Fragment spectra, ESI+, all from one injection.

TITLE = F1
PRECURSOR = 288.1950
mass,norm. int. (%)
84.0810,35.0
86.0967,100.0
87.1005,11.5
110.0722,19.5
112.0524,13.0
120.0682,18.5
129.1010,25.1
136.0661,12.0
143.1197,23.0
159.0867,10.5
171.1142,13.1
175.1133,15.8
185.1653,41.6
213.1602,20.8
Ion formula probably C13H26N3O4+. Eluted at 0.8 min.
Assigned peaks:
  m/z 213.1602 C11H21N2O2+ (C2H5NO2 lost)
  m/z 185.1653 C10H21N2O+ (C3H5NO3 lost)
  m/z 171.1142 C8H15N2O2+ (C5H11NO2 lost)
  m/z 120.0682 C7H8N2+•
  m/z 110.0722 C5H8N3+ (C8H18O4 lost)
  m/z 86.0967 C5H12N+
  m/z 84.0810 C5H10N+

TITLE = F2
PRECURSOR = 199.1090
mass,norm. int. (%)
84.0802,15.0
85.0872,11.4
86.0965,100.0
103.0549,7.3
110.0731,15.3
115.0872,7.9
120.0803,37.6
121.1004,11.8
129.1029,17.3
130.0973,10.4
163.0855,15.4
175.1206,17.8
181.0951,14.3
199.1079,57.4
Ion formula probably C9H15N2O3+. Eluted at 0.8 min.
Assigned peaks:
  m/z 199.1079 C9H15N2O3+ (precursor)
  m/z 129.1029 C6H13N2O+ (C3H2O2 lost)
  m/z 120.0803 C8H10N+ (CH5NO3 lost)
  m/z 115.0872 C5H11N2O+ (C4H4O2 lost)
  m/z 103.0549 C8H7+ (CH8N2O3 lost)
  m/z 86.0965 C5H12N+ (C4H3NO3 lost)
  m/z 84.0802 C5H10N+ (C4H5NO3 lost)

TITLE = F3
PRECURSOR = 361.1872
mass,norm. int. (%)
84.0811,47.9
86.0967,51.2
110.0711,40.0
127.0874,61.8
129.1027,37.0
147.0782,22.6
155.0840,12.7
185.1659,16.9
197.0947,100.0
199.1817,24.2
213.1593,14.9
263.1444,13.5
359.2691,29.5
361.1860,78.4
By mass alone: 127.0874 C6H11N2O+, 110.0711 C5H8N3+, 86.0967 C5H12N+, 84.0811 C5H10N+. Eluted at 0.9 min.

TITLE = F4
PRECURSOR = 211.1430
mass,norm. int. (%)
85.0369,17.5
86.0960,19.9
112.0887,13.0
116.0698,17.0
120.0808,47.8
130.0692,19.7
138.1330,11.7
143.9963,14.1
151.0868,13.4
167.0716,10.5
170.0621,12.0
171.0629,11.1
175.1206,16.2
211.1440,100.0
Ion formula probably C11H19N2O2+. This scan alone may not settle the call. Eluted at 0.9 min.

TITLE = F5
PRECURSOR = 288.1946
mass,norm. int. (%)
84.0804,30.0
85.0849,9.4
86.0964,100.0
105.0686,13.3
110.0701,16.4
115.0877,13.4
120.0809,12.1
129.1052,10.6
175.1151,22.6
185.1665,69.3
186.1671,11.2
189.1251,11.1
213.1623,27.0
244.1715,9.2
Mass differences fit C2H5NO2 to 213.1623. By mass alone: 120.0809 C8H10N+, 115.0877 C5H11N2O+, 86.0964 C5H12N+, 84.0804 C5H10N+. Eluted at 0.9 min.

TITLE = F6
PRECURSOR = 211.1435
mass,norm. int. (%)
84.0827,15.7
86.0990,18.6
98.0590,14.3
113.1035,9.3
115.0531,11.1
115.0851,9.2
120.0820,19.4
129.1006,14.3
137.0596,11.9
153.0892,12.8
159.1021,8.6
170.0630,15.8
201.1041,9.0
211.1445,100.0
Ion formula probably C11H19N2O2+. This scan alone may not settle the call. Eluted at 0.9 min.

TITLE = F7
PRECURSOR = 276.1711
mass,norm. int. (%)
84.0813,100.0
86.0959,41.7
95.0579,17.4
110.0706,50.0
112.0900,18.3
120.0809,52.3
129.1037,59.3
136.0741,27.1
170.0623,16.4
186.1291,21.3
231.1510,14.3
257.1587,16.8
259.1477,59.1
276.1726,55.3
Likely formula C15H21N3O2 ([M+H]+, ion C15H22N3O2+). Eluted at 0.9 min.

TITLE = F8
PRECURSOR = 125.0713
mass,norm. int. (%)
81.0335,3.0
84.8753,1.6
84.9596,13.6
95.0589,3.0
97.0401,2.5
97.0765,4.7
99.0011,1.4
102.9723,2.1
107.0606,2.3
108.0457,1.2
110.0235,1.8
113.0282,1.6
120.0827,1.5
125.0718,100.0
Likely formula C6H8N2O ([M+H]+, ion C6H9N2O+). Eluted at 0.9 min.

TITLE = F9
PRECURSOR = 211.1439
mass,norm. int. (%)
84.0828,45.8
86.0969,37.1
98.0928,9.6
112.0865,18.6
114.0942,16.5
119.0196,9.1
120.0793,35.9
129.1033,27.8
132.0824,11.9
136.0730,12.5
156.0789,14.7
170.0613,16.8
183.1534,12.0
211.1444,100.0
Ion formula probably C11H19N2O2+. Eluted at 0.9 min.

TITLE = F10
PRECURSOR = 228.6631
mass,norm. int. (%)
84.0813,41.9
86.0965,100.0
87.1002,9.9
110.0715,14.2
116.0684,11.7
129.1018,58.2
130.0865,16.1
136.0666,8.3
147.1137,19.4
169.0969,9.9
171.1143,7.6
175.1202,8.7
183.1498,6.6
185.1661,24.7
No confident match or formula. Eluted at 0.9 min.

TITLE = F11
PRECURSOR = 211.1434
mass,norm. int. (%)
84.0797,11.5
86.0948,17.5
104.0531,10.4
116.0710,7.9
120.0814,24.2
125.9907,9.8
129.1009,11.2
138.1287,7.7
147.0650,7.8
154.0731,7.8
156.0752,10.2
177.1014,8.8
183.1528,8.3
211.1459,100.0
Ion formula probably C11H19N2O2+. This scan alone may not settle the call. Eluted at 0.9 min.

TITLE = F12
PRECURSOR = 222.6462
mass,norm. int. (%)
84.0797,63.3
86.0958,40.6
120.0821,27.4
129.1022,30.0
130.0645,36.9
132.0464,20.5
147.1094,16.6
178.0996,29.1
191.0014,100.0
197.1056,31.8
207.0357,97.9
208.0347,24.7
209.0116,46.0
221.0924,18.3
No annotation. Eluted at 0.9 min.

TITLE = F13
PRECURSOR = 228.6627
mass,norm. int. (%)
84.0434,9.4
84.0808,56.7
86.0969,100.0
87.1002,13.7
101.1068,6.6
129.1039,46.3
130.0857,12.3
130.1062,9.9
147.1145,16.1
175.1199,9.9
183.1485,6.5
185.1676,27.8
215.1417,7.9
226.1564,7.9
Not annotated. Eluted at 0.9 min.

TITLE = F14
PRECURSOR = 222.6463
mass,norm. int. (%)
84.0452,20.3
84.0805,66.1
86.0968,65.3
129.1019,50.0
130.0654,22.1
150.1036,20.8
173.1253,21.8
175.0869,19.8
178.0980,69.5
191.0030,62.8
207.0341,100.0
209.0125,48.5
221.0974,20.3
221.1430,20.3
Unassigned. Eluted at 0.9 min.

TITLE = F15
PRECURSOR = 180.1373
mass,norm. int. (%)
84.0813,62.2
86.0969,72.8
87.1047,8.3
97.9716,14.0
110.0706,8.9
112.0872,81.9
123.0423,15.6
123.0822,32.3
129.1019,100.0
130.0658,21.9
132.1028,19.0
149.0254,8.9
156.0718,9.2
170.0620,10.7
By mass alone: 86.0969 C5H12N+, 84.0813 C5H10N+. Eluted at 0.9 min.

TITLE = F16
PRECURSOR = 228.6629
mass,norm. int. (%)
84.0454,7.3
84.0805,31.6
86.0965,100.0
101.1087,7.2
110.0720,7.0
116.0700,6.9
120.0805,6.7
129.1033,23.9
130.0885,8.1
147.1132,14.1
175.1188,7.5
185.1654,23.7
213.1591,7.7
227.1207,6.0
No confident match or formula. Eluted at 0.9 min.

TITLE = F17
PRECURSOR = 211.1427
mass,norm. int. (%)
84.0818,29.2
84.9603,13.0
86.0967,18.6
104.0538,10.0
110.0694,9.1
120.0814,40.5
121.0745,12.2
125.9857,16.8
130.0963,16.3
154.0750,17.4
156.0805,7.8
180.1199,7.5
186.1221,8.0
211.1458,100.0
By mass alone: 86.0967 C5H12N+, 84.0818 C5H10N+. Eluted at 0.9 min.

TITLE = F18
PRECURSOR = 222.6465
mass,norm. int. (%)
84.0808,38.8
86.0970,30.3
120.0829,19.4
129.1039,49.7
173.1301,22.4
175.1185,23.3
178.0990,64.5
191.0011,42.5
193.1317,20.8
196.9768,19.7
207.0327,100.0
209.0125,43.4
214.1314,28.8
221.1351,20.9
Unassigned. Eluted at 0.9 min.

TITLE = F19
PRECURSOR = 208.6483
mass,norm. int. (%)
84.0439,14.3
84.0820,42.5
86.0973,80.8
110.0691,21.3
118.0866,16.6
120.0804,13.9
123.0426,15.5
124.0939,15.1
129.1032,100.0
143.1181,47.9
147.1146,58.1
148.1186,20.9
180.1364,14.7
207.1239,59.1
Unknown. Eluted at 0.9 min.

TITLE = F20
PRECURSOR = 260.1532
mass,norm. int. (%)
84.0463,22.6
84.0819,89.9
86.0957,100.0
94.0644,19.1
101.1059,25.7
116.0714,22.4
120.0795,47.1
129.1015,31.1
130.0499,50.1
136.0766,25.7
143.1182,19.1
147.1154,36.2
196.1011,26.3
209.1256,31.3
By mass alone: 86.0957 C5H12N+, 84.0819 C5H10N+. Eluted at 0.9 min.

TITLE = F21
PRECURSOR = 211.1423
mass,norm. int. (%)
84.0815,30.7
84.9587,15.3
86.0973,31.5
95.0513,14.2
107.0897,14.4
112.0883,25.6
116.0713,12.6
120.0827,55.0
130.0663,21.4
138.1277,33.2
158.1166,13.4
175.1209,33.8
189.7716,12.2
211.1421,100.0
Mass differences fit 2 H2O to 175.1209. By mass alone: 138.1277 C9H16N+, 116.0713 C5H10NO2+, 86.0973 C5H12N+, 84.0815 C5H10N+. Eluted at 1.0 min.

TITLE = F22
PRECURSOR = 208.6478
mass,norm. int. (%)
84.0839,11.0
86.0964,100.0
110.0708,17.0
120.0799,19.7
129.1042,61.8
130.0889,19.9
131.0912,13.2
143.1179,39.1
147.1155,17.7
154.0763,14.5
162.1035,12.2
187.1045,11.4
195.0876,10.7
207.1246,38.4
No annotation. Eluted at 1.0 min.

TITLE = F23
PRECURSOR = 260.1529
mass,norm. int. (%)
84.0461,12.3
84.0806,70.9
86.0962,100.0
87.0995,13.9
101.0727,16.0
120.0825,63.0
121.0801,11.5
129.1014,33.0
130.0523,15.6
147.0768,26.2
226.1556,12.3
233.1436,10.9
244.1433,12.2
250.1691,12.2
By mass alone: 86.0962 C5H12N+, 84.0806 C5H10N+. Eluted at 1.0 min.

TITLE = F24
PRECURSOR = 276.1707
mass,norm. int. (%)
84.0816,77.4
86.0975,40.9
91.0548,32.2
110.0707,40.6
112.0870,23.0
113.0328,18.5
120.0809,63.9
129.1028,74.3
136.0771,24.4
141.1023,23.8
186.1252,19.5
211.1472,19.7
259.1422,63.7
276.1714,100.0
Likely formula C15H21N3O2 ([M+H]+, ion C15H22N3O2+). Eluted at 1.0 min.

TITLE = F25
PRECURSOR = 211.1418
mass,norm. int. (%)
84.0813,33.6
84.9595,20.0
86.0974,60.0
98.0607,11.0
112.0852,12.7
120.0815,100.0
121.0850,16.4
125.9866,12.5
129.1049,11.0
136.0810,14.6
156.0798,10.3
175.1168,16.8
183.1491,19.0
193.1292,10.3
By mass alone: 86.0974 C5H12N+, 84.0813 C5H10N+. Eluted at 1.0 min.

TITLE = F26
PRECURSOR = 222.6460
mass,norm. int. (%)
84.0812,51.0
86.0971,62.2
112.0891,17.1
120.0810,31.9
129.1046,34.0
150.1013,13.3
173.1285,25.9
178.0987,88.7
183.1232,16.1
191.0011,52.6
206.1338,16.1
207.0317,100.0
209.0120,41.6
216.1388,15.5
Not annotated. Eluted at 1.0 min.

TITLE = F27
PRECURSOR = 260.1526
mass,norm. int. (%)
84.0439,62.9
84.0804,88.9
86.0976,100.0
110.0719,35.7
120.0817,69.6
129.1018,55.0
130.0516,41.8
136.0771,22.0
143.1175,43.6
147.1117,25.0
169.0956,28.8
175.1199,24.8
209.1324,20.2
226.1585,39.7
Tentatively 1,N6-Hydroxy-epoxyoctenal-adenine, CCCCCC(O)c1cnc2c3[nH]cnc3ncn12 or a related isomer (C13H17N5O, [M+H]+). The call may need more than this one scan. Eluted at 1.0 min.
Assigned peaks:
  m/z 169.0956 C6H11N5O+•
  m/z 143.1175 C7H15N2O+ (C6H3N3 lost)
  m/z 129.1018 C6H13N2O+ (C7H5N3 lost)
  m/z 120.0817 C8H10N+ (C5H8N4O lost)
  m/z 110.0719 C5H8N3+ (C8H10N2O lost)
  m/z 86.0976 C5H12N+ (C8H6N4O lost)
  m/z 84.0804 C5H10N+ (C8H8N4O lost)
  m/z 84.0439 C4H6NO+ (C9H12N4 lost)
Chance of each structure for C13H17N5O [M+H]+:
  1,N6-Hydroxy-epoxyoctenal-adenine, CCCCCC(O)c1cnc2c3[nH]cnc3ncn12 0.38
  something else 0.62

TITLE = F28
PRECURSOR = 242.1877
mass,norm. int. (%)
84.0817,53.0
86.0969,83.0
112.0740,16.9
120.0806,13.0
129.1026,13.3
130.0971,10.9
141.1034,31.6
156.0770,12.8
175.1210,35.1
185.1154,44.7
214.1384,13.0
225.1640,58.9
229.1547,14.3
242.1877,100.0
Composition C12H24N3O2+; not identified further. This scan alone may not settle the call. Eluted at 1.0 min.
Assigned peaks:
  m/z 242.1877 C12H24N3O2+ (precursor)
  m/z 156.0770 C6H10N3O2+ (C6H14 lost)
  m/z 141.1034 C7H13N2O+ (C5H11NO lost)
  m/z 130.0971 C5H12N3O+ (C7H12O lost)
  m/z 129.1026 C6H13N2O+ (C6H11NO lost)
  m/z 120.0806 C8H10N+ (C4H14N2O2 lost)
  m/z 86.0969 C5H12N+ (C7H12N2O2 lost)
  m/z 84.0817 C5H10N+ (C7H14N2O2 lost)
Chance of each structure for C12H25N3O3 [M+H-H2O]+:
  H-Lys-Leu-OH, CC(C)CC(NC(=O)C(N)CCCCN)C(=O)O 0.17
  something else 0.83

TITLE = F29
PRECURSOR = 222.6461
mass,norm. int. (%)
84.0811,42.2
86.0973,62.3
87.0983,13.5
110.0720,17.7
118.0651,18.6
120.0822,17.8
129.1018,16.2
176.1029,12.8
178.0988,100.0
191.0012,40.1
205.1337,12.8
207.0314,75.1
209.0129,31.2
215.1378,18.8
Unassigned. Eluted at 1.0 min.

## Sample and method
Sample origin: Eggerthella lenta
MS platform: maXis
Preparation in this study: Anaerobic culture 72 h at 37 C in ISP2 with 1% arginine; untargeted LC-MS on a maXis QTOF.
Medium: ISP2 with 1% arginine
Strain: CC86D54
Time: 72 h
Method: maXis
Setting: anaerobic, 37 C
Study: UCSF E lenta cultures of 30 isolates
